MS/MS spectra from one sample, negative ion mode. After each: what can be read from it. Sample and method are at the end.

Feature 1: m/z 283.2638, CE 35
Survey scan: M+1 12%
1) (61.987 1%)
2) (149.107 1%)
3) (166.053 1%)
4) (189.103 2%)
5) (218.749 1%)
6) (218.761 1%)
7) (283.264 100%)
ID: Composition C18H35O2-; not identified further. Observed at 8.4 min.

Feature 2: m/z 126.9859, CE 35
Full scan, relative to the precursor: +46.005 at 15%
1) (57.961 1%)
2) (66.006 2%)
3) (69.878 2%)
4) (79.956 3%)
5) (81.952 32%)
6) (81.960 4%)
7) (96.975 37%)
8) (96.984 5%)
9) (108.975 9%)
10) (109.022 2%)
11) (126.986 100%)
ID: Likely inorganic or metal-containing ion. Observed at 8.4 min.

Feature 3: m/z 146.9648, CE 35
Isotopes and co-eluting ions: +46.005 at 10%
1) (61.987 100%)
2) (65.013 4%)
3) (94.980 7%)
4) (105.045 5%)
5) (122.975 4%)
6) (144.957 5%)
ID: Likely inorganic or metal-containing ion. A better scan would help confirm this. Observed at 8.4 min.

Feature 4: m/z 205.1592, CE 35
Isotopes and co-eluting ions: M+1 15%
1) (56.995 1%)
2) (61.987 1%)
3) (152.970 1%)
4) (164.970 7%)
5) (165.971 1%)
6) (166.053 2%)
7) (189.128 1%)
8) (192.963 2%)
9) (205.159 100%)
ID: Best ion formula, uncertain: C14H21O-. A better scan would help confirm this. Observed at 8.5 min.

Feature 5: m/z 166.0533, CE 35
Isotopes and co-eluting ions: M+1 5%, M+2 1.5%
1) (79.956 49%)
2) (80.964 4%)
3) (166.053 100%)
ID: Likely inorganic or metal-containing ion. A better scan would help confirm this. Observed at 8.5 min.

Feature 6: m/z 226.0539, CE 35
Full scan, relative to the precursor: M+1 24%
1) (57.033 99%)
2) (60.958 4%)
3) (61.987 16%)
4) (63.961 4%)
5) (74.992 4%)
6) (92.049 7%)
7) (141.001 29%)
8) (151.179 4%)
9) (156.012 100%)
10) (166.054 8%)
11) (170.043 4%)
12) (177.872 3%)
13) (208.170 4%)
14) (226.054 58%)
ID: Best ion formula, uncertain: C10H12NO3S-. This spectrum alone may not be enough to confirm it. Observed at 8.5 min.

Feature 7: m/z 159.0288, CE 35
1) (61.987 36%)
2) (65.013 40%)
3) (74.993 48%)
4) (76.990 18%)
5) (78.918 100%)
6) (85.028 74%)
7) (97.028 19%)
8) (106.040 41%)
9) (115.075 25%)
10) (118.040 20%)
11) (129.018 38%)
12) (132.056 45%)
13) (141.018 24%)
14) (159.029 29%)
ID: Best ion formula, uncertain: C6H7O5-. This spectrum alone may not be enough to confirm it. Some main peaks are unassigned, so the spectrum may be mixed. The spectrum may be mixed. Observed at 8.5 min.

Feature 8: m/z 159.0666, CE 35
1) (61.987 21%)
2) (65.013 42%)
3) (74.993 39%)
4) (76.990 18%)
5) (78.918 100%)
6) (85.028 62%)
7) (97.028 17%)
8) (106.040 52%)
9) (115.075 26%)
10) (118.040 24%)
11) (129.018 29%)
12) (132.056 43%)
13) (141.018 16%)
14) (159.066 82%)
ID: Best ion formula, uncertain: C8H7N4-. A better scan would help confirm this. Observed at 8.5 min.

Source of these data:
MS platform: Q Exactive
Study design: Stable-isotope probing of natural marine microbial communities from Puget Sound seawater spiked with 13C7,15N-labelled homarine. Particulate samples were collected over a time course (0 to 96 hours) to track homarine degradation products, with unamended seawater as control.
Sample: time: 96 hours; dose: 90 nM; treatment: 13C7,15N-labelled homarine; setting: Puget Sound seawater, 8 m depth, summer; material: marine particulate matter on filter; latitude and longitude as deposited: 48.15 N, 123.01 W; method: HILIC negative mode DDA
Title: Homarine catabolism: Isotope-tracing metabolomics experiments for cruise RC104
